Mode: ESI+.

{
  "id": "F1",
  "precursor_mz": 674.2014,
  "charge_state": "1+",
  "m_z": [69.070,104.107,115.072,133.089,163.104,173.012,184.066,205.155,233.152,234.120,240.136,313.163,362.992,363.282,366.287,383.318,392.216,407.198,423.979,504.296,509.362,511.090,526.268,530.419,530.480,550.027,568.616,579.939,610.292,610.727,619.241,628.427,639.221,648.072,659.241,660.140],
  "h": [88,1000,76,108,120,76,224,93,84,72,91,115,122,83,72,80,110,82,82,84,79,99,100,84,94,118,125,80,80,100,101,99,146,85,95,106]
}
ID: Small ions: 104.107 C5H14NO+, 69.070 C5H9+. Often a marker: 104.107 (choline); isomers are possible. RT = 9.0 min

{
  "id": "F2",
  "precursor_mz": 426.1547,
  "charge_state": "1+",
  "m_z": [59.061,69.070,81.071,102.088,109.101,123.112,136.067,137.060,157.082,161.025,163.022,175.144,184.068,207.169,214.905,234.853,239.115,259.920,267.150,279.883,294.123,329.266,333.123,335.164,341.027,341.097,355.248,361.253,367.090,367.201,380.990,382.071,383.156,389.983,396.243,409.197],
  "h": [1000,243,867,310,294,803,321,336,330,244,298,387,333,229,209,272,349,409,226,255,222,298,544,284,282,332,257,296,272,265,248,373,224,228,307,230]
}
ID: Small ions: 109.101 C8H13+, 69.070 C5H9+, 59.061 C2H7N2+. RT = 9.0 min

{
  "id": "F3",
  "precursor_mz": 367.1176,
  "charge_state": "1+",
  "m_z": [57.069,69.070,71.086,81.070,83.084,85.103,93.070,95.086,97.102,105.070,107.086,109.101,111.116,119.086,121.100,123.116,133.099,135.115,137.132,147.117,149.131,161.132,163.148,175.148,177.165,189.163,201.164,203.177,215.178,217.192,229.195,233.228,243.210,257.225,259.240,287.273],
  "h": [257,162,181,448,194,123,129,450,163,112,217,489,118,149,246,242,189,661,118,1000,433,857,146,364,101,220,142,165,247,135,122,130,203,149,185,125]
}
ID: Formula candidates: C21H19O6+, score 0.70. Assuming C21H19O6+: main product ions: 121.100 C9H13+, 119.086 C9H11+, 107.086 C8H11+, 105.070 C8H9+, 95.086 C7H11+, 93.070 C7H9+, 81.070 C6H9+, 71.086 C5H11+, 69.070 C5H9+, 57.069 C4H9+. RT = 9.0 min

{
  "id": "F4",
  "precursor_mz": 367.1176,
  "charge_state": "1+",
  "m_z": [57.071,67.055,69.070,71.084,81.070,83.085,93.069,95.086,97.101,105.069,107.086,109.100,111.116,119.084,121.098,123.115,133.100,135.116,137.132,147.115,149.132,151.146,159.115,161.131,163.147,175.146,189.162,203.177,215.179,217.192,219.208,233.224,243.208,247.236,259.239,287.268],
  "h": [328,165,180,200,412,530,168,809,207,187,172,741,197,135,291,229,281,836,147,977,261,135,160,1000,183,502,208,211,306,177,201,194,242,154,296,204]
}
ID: Small ions: 163.147 C12H19+, 161.131 C12H17+, 149.132 C11H17+, 137.132 C10H17+, 135.116 C10H15+, 133.100 C10H13+, 111.116 C8H15+, 109.100 C8H13+, 107.086 C8H11+, 105.069 C8H9+, 97.101 C7H13+, 95.086 C7H11+, 93.069 C7H9+, 83.085 C6H11+, 81.070 C6H9+, 69.070 C5H9+. RT = 9.1 min

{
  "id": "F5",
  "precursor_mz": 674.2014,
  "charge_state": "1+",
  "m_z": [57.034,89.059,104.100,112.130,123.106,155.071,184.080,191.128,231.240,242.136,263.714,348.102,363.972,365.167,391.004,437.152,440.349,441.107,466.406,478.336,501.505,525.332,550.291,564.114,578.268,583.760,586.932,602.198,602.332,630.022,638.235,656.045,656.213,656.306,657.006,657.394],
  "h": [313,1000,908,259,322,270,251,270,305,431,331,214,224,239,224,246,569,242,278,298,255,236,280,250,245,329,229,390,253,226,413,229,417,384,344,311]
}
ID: Small ions: 89.059 C4H9O2+, 57.034 C3H5O+. Often a marker: 89.059 (polyethylene glycol unit); isomers are possible. RT = 9.1 min

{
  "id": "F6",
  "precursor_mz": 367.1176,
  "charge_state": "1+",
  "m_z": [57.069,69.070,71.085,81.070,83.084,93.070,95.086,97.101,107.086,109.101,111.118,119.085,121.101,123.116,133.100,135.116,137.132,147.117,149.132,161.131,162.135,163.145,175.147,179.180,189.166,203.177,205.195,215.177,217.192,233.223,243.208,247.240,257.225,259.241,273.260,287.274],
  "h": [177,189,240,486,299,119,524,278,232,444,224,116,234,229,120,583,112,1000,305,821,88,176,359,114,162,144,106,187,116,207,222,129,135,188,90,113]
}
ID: Formula candidates: C21H19O6+, score 0.43. Small ions: 161.131 C12H17+, 149.132 C11H17+, 147.117 C11H15+, 137.132 C10H17+, 135.116 C10H15+, 133.100 C10H13+, 123.116 C9H15+, 121.101 C9H13+, 119.085 C9H11+, 109.101 C8H13+, 107.086 C8H11+, 97.101 C7H13+, 93.070 C7H9+, 83.084 C6H11+, 81.070 C6H9+, 71.085 C5H11+, 69.070 C5H9+, 57.069 C4H9+. RT = 9.1 min

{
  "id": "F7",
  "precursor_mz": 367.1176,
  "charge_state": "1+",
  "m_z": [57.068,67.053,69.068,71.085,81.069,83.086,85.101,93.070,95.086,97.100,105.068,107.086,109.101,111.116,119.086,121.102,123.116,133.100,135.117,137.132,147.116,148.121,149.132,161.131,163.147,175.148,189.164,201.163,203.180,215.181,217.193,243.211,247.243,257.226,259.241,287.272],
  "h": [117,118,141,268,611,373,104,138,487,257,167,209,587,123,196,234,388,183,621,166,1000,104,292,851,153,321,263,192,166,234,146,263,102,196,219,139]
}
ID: Small ions: 163.147 C12H19+, 161.131 C12H17+, 149.132 C11H17+, 147.116 C11H15+, 137.132 C10H17+, 135.117 C10H15+, 133.100 C10H13+, 123.116 C9H15+, 111.116 C8H15+, 109.101 C8H13+, 107.086 C8H11+, 95.086 C7H11+, 93.070 C7H9+, 85.101 C6H13+, 83.086 C6H11+, 81.069 C6H9+, 71.085 C5H11+, 67.053 C5H7+. RT = 9.2 min

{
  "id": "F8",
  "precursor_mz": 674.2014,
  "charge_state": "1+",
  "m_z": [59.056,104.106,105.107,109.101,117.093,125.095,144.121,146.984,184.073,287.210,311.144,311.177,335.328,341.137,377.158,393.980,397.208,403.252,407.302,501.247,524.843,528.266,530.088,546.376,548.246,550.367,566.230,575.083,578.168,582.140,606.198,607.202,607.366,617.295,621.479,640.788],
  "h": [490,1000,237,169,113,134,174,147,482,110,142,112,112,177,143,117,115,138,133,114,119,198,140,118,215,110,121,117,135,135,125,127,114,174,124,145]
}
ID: Small ions: 109.101 C8H13+, 104.106 C5H14NO+. Often a marker: 104.106 (choline); isomers are possible. RT = 9.2 min

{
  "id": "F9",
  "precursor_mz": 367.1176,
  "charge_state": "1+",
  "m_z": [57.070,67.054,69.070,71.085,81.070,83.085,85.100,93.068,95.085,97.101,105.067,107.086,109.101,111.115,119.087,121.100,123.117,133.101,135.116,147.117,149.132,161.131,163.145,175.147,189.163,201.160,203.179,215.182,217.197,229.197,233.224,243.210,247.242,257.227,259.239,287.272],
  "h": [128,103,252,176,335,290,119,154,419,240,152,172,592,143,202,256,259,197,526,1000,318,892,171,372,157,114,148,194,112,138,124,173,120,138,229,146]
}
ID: Formula candidates: C21H19O6+, score 0.71. Assuming C21H19O6+: assigned ions: 133.101 C10H13+, 121.100 C9H13+, 107.086 C8H11+, 95.085 C7H11+, 83.085 C6H11+, 81.070 C6H9+, 71.085 C5H11+, 69.070 C5H9+, 67.054 C5H7+, 57.070 C4H9+. RT = 9.2 min

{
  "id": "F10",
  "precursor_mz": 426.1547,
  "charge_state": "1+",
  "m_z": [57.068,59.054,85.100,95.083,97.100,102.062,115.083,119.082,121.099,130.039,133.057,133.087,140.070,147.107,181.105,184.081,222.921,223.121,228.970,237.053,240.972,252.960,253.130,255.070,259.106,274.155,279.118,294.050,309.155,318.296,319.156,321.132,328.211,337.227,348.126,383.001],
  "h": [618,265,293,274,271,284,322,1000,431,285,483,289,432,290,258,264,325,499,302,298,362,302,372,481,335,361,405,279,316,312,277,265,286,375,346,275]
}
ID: Small ions: 130.039 C7H4N3+. RT = 9.3 min

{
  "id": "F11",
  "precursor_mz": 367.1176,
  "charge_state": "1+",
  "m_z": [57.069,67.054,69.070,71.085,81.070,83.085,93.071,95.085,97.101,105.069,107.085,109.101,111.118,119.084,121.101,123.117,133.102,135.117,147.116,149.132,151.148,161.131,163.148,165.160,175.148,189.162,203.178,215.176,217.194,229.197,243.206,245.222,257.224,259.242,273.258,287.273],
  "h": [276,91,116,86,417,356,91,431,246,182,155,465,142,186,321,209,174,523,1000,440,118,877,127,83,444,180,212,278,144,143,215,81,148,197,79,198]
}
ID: Formula candidates: C21H19O6+, score 0.65; C14H24O9P+, score 0.12. Assuming C21H19O6+: assigned ions: 121.101 C9H13+, 107.085 C8H11+, 105.069 C8H9+, 95.085 C7H11+, 83.085 C6H11+, 81.070 C6H9+, 71.085 C5H11+, 69.070 C5H9+, 67.054 C5H7+, 57.069 C4H9+. RT = 9.3 min

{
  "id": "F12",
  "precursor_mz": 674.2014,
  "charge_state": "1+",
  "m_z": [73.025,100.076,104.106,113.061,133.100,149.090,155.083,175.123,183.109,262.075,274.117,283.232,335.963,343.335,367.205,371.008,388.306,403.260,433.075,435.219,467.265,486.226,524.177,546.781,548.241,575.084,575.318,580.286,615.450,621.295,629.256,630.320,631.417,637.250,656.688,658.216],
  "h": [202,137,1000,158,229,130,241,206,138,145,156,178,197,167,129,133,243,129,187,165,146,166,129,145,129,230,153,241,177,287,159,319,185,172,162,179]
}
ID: Small ions: 133.100 C10H13+, 104.106 C5H14NO+, 100.076 C5H10NO+. Often a marker: 104.106 (choline); isomers are possible. RT = 9.3 min

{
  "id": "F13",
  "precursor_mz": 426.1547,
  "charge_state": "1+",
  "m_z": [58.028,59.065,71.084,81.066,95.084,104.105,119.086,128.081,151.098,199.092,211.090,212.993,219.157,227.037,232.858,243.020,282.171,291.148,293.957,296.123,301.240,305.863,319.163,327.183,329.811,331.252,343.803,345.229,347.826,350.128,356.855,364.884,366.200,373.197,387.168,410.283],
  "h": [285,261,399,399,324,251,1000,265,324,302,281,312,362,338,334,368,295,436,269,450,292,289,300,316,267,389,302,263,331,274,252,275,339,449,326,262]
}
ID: Small ions: 128.081 C5H10N3O+, 119.086 C9H11+, 58.028 C2H4NO+. RT = 9.3 min

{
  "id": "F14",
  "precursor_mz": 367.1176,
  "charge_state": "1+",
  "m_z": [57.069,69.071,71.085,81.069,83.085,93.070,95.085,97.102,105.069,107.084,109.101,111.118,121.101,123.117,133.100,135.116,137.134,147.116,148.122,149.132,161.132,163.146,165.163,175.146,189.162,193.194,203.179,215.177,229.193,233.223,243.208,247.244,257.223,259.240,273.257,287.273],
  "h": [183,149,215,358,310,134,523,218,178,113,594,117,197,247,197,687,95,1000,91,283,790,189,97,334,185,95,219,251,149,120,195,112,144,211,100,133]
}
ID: Formula candidates: C21H19O6+, score 0.54. Assuming C21H19O6+: fragments: 121.101 C9H13+, 105.069 C8H9+, 95.085 C7H11+, 93.070 C7H9+, 83.085 C6H11+, 81.069 C6H9+, 71.085 C5H11+, 57.069 C4H9+. RT = 9.4 min

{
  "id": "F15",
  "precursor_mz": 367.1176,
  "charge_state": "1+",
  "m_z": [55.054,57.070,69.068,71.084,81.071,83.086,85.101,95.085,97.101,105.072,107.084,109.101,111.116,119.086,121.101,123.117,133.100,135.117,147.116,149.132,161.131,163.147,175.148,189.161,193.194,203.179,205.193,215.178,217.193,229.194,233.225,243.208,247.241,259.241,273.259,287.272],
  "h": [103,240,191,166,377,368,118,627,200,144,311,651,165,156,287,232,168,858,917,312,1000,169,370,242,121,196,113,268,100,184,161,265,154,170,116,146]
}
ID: Small ions: 149.132 C11H17+, 147.116 C11H15+, 135.117 C10H15+, 133.100 C10H13+, 123.117 C9H15+, 121.101 C9H13+, 119.086 C9H11+, 111.116 C8H15+, 109.101 C8H13+, 107.084 C8H11+, 97.101 C7H13+, 95.085 C7H11+, 85.101 C6H13+, 83.086 C6H11+, 81.071 C6H9+, 57.070 C4H9+, 55.054 C4H7+. RT = 9.4 min

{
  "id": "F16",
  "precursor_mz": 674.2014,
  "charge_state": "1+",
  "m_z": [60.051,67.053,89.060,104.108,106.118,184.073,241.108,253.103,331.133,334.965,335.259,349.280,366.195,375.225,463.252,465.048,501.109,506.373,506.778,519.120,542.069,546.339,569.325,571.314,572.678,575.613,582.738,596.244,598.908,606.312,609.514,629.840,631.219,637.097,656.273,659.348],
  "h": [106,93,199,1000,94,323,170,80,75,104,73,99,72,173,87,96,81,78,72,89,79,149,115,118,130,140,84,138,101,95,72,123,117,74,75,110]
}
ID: Small ions: 89.060 C4H9O2+, 67.053 C5H7+. Often a marker: 89.060 (polyethylene glycol unit); isomers are possible. RT = 9.4 min

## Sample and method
Organism: Homo sapiens
Acquired on: 6520 Quadrupole Time-of-Flight LC/MS
Preparation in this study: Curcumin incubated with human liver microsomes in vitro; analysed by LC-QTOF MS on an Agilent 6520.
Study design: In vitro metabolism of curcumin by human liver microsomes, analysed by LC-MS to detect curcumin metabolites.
This injection: treatment: curcumin; setting: in vitro incubation; material: human liver microsomes
Title: curcumin metabolite by human liver microsomes in vitro
Tags: curcumin, metabolite
